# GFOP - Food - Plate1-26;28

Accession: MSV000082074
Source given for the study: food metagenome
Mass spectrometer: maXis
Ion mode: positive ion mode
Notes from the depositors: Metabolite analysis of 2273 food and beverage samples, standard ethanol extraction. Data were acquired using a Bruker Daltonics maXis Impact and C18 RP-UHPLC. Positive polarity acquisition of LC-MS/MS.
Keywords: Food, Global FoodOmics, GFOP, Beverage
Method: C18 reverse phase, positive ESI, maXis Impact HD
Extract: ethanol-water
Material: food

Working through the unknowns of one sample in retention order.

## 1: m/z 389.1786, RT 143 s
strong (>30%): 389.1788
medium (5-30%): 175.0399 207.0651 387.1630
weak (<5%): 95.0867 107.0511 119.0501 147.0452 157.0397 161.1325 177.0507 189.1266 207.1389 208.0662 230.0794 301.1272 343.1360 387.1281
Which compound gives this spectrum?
Neutral losses: C2H6O to 343.1360. Small ions: 161.1325 C12H17+.

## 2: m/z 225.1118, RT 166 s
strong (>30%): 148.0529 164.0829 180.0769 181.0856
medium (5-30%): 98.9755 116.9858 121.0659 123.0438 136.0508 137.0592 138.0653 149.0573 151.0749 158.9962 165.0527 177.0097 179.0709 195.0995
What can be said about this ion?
Neutral losses: C2H6O to 179.0709. Small ions: 123.0438 C7H7O2+.

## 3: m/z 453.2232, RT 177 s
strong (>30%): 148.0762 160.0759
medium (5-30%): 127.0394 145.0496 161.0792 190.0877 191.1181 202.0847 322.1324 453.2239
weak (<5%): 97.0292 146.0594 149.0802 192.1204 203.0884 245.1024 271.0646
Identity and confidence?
Small ions: 145.0496 C6H9O4+, 127.0394 C6H7O3+.

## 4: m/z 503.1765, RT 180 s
strong (>30%): 137.0597 [C8H9O2+] 179.0703 [C10H11O3+]
medium (5-30%): 127.0381 [C6H7O3+] 138.0629 161.0592 [C10H9O2+] 180.0734 191.0691 203.0710 [C12H11O3+] 221.0816 [C12H13O4+] 245.0809 [C14H13O4+] 287.0907
weak (<5%): 145.0491 197.0797 204.0713 263.0923
Best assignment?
Ion formula probably C22H31O13+. Confidence 0.68.

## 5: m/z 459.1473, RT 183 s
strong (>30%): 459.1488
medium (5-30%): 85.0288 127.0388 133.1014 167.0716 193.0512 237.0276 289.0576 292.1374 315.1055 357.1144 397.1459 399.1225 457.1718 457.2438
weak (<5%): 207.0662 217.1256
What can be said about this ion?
Ion formula probably C18H28NaO12+. This ion alone may not settle the call.

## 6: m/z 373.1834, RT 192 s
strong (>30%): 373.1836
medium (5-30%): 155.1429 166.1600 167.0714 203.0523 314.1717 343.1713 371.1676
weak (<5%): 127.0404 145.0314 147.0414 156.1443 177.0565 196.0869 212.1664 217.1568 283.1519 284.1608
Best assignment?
Ion formula probably C16H30NaO8+.

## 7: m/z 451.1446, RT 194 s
strong (>30%): 127.0389 [C6H7O3+] 292.1185
medium (5-30%): 85.0281 [C4H5O2+] 97.0270 99.0445 [C5H7O2+] 103.0384 [C4H7O3+] 107.0858 [C8H11+] 109.0287 [C6H5O2+] 128.0420 133.1013 [C10H13+] 145.0482 151.1129 169.1196 187.0616 187.1408 204.0653 271.0826 274.1064
Which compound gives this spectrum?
C18H27O13+; most likely C18H26O13 as [M+H]+. No structure assigned. Confidence 0.72.
Candidates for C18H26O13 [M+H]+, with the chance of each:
Cc1occc(=O)c1OC1OC(CO)C(OC2OC(CO)C(O)C(O)C2O)C(O)C1O: 0.15
none of these: 0.85

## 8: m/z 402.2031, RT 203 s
strong (>30%): 110.0712 [C5H8N3+] 135.0802 [C9H11O+] 156.0770 [C6H10N3O2+] 163.0764 181.0865 [C10H13O3+] 201.1274 [C14H17O+] 205.1259 229.1224 [C15H17O2+ (loss of C6H11N3O3)] 303.1034 384.1926 [C21H26N3O4+ (loss of H2O)]
medium (5-30%): 159.1157 161.0983 173.0973 179.0702 [C10H11O3+] 187.1142 219.1379 [C14H19O2+ (loss of C7H9N3O3)] 285.0928 338.1868 [C20H24N3O2+ (loss of CH2O2 + H2O)]
Identity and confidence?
C21H28N3O5+; most likely C21H27N3O5 as [M+H]+. No structure assigned. Confidence 0.75.
Candidates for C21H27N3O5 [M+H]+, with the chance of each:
CC(C=CC1(O)C(C)=CC(=O)CC1(C)C)=CC(=O)NC(Cc1cnc[nH]1)C(=O)O: 0.43
none of these: 0.57

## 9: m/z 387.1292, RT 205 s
strong (>30%): 147.0436 [C9H7O2+] 167.0708 [C9H11O3+] 175.0386 [C10H7O3+] 207.0650 [C11H11O4+ (loss of C6H12O6)]
medium (5-30%): 91.0544 [C7H7+] 119.0496 [C8H7O+] 137.0951 [C9H13O+] 161.0968 [C11H13O+] 165.0923 168.0726 176.0422 179.0714 208.0675 209.0804 [C11H13O4+ (loss of C6H10O6)] 385.1854
weak (<5%): 147.0804 181.0868 227.0923
Best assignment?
[M+H]+ of C17H22O10; probably Sinapoylhexoside, COc1cc(C=CC(=O)OC2OC(CO)C(O)C(O)C2O)cc(OC)c1O or a near isomer. Class: Cinnamic acids and derivatives. Confidence 0.72.
Candidates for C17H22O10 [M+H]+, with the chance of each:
COc1cc(C=CC(=O)OCC2OC(O)C(O)C(O)C2O)cc(OC)c1O: 0.11
Sinapoylhexoside, COc1cc(C=CC(=O)OC2OC(CO)C(O)C(O)C2O)cc(OC)c1O: 0.10
none of these: 0.79

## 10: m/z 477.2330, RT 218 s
strong (>30%): 121.1012 [C9H13+] 149.0954 [C10H13O+]
medium (5-30%): 91.0544 [C7H7+] 93.0707 [C7H9+] 103.0386 [C4H7O3+] 107.0868 127.0391 [C6H7O3+] 131.0865 145.0504 [C6H9O4+] 150.0994 162.0575 167.1069 [C10H15O2+] 207.0648 [C11H11O4+] 286.2002 293.1378 311.1496 [C16H23O6+ (loss of C6H14O5)] 474.2396 475.2461
Which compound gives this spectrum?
C22H37O11+; most likely C22H36O11 as [M+H]+. No structure assigned. A better scan would help confirm this. Confidence 0.83.

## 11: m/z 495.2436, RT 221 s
strong (>30%): 103.0390 [C4H7O3+] 127.0392 [C6H7O3+] 145.0497 [C6H9O4+] 146.0589 149.0952 [C10H13O+] 153.1271 [C10H17O+] 193.0491 [C10H9O4+]
medium (5-30%): 85.0287 [C4H5O2+] 93.0696 [C7H9+] 97.0280 [C5H5O2+] 121.1018 [C9H13+] 135.1166 [C10H15+] 151.1125 [C10H15O+] 155.1432 [C10H19O+] 163.0613 168.1026 232.0736 [C13H12O4+•] 307.1013 [C12H19O9+ (loss of C10H20O3)]
What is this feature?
Ion formula probably C22H39O12+. Confidence 0.76.

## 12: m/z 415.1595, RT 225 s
strong (>30%): 121.1017 [C9H13+] 127.0391 [C6H7O3+] 149.0956 [C10H13O+] 167.1071 [C10H15O2+] 413.2144
medium (5-30%): 93.0711 97.0289 [C5H5O2+] 105.0727 107.0846 [C8H11+] 109.0648 [C7H9O+] 121.0652 [C8H9O+] 131.0870 150.0992 169.0578 177.0547 [C10H9O3+] 268.1301 [C14H20O5+•] 287.1295 302.0661
Which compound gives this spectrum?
Ion formula probably C19H27O10+. Confidence 0.80.

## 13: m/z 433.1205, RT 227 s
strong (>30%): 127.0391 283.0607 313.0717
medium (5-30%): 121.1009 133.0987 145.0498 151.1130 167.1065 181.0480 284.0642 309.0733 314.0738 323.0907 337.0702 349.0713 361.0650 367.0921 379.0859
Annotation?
Small ions: 145.0498 C6H9O4+, 127.0391 C6H7O3+, 121.1009 C9H13+.

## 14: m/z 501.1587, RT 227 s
strong (>30%): 389.1054 [C14H22NaO11+ (loss of C6H8O2)] 433.0942 [C15H22NaO13+ (loss of C5H8)] 457.1680 [C19H30NaO11+ (loss of CO2)] 501.1578 [C20H30NaO13+ precursor]
medium (5-30%): 127.0395 [C6H7O3+] 137.0611 152.0688 185.0418 [C6H10NaO5+] 230.1188 325.0917 [C15H17O8+ (loss of C5H13NaO5)] 327.1068 [C15H19O8+ (loss of C5H11NaO5)] 329.0848 [C12H18NaO9+ (loss of C8H12O4)] 347.0965 [C14H19O10+ (loss of C6H11NaO3)] 371.0944 [C14H20NaO10+ (loss of C6H10O3)] 387.0896 [C14H20NaO11+ (loss of C6H10O2)] 415.1582 [C17H28NaO10+ (loss of C3H2O3)] 431.0812 499.2130
Best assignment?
C20H30NaO13+; most likely C20H30O13 as [M+Na]+. No structure assigned. Confidence 0.84.

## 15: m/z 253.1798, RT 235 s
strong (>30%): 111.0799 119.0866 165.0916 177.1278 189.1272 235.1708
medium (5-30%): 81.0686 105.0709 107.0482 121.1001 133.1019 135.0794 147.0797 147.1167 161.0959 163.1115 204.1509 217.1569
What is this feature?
Small ions: 163.1115 C11H15O+, 147.1167 C11H15+, 111.0799 C7H11O+.

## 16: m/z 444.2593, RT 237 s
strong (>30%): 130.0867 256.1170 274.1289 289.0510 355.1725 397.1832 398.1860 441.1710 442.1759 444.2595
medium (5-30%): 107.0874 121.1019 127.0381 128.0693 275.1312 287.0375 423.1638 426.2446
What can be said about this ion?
Small ions: 130.0867 C6H12NO2+.

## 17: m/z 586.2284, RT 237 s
strong (>30%): 380.1704 [C19H26NO7+]
medium (5-30%): 175.0388 [C10H7O3+] 207.0652 [C11H11O4+] 218.1176 [C13H16NO2+] 381.1736 586.2281 [C30H36NO11+ precursor]
weak (<5%): 208.0683 219.1209 382.1753
Best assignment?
Ion formula probably C30H36NO11+. This ion alone may not settle the call. Confidence 0.60.

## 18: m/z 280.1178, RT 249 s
strong (>30%): 91.0544 [C7H7+ (loss of C7H11NO5)] 102.0549 [C4H8NO2+ (loss of C10H10O3)] 116.0710 [C5H10NO2+ (loss of C9H8O3)] 162.0766 [C6H12NO4+ (loss of C8H6O)] 264.1952
medium (5-30%): 88.0393 [C3H6NO2+ (loss of C11H12O3)] 92.0579 131.0461 189.0556 232.1691 233.1763
weak (<5%): 116.9866 130.0647 146.0581 163.0797 188.0687 265.2024
Which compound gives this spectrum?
[M+H]+ of C14H17NO5; a weak lead is 4-ethoxy-4-oxo-2-[(2-phenylacetyl)amino]butanoic acid, CCOC(=O)CC(NC(=O)Cc1ccccc1)C(=O)O or something close to it. Class: Carboxylic acids and derivatives. Confidence 0.50.
Candidates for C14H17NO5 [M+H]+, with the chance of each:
4-ethoxy-4-oxo-2-[(2-phenylacetyl)amino]butanoic acid, CCOC(=O)CC(NC(=O)Cc1ccccc1)C(=O)O: 0.28
none of these: 0.72

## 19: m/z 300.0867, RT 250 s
strong (>30%): 228.0658 [C13H10NO3+ (loss of C3H4O2)] 229.0712 242.0447 [C13H8NO4+ (loss of C3H6O)] 300.0861 [C16H14NO5+ precursor]
medium (5-30%): 158.0598 [C10H8NO+ (loss of C6H6O4)] 166.1591 171.0673 183.0679 186.0554 [C11H8NO2+ (loss of C5H6O3)] 204.0659 [C11H10NO3+ (loss of C5H4O2)] 211.0624 214.0492 [C12H8NO3+ (loss of C4H6O2)] 239.0578 [C14H9NO3+•] 240.0649 [C14H10NO3+ (loss of C2H4O2)] 256.0594 [C14H10NO4+ (loss of C2H4O)] 257.0665 270.0417 285.0637 [C15H11NO5+•]
Identity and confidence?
C16H14NO5+; most likely C16H13NO5 as [M+H]+. No structure assigned. Confidence 0.74.

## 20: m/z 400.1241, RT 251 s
strong (>30%): 134.0600 [C8H8NO+] 152.0706 [C8H10NO2+]
medium (5-30%): 85.0275 [C4H5O2+] 95.0866 105.0709 107.0874 119.0858 [C9H11+] 121.1012 [C9H13+] 127.0386 [C6H7O3+] 131.0845 [C10H11+] 145.1010 [C11H13+] 147.1172 [C11H15+] 153.0735 159.1176 [C12H15+] 163.1458 201.1650 219.1722 235.1664
What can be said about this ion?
C17H22NO10+; most likely C17H21NO10 as [M+H]+. No structure assigned. Confidence 0.79.

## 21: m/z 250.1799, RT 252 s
strong (>30%): 232.1700 [C15H22NO+ (loss of H2O)] 250.1806 [C15H24NO2+ precursor]
medium (5-30%): 81.0705 [C6H9+ (loss of C9H15NO2)] 84.0456 95.0866 121.0633 137.1327 [C10H17+ (loss of C5H7NO2)] 162.1278 [C11H16N+ (loss of C4H8O2)] 164.1432 [C11H18N+ (loss of C4H6O2)] 174.1281 [C12H16N+ (loss of C3H8O2)] 188.1441 [C13H18N+ (loss of C2H6O2)] 204.1760 222.1857 [C14H24NO+ (loss of CO)] 233.1711
weak (<5%): 93.0699 [C7H9+ (loss of C8H15NO2)] 107.0859 [C8H11+ (loss of C7H13NO2)] 124.0757 [C7H10NO+ (loss of C8H14O)] 149.1191
What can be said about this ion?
C15H24NO2+; most likely C15H23NO2 as [M+H]+. No structure assigned. Confidence 0.76.

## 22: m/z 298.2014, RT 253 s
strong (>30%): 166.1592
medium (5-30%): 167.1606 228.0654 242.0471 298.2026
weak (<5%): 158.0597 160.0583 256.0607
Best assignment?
Ranked ion formulas (unconfirmed): C16H28NO4+ (37% of fragment height). Neutral losses: C5H8O4 to 166.1592. Small ions: 166.1592 C11H20N+.

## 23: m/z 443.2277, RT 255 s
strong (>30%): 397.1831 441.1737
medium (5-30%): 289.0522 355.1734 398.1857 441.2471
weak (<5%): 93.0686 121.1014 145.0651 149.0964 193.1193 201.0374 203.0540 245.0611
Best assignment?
Ion formula probably C22H35O9+. This ion alone may not settle the call. Much of the strong signal is not assigned to this ion.

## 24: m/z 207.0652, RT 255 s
strong (>30%): 91.0544 [C7H7+ (loss of C4H4O4)] 118.0415 [C8H6O+•] 119.0488 [C8H7O+ (loss of C3H4O3)] 135.0437 [C8H7O2+ (loss of C3H4O2)] 146.0360 [C9H6O2+•] 147.0420 149.0235 [C8H5O3+ (loss of C3H6O)] 163.0399 164.0459 191.0343 [C10H7O4+ (loss of CH4)] 192.0418 [C10H8O4+•] 207.0649 [C11H11O4+ precursor]
medium (5-30%): 107.0475 132.0193 134.0361 [C8H6O2+•] 136.0527 [C8H8O2+•] 148.0484 175.0393 [C10H7O3+ (loss of CH4O)]
What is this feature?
Ion formula C11H11O4+; adduct and structure open. Confidence 1.00.

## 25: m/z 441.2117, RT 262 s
strong (>30%): 107.0853 [C8H11+] 127.0389 [C6H7O3+] 135.1167 [C10H15+] 139.1114 [C9H15O+] 175.1479 [C13H19+] 193.1579 [C13H21O+] 355.1721 397.1834
medium (5-30%): 85.0289 [C4H5O2+] 93.0708 [C7H9+] 109.1005 [C8H13+] 121.1006 [C9H13+] 133.1008 [C10H13+] 137.0955 [C9H13O+] 145.0506 149.1330 [C11H17+] 231.0494 [C9H11O7+] 398.1879
Which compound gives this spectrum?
C22H33O9+; most likely C22H32O9 as [M+H]+. No structure assigned. Confidence 0.79.
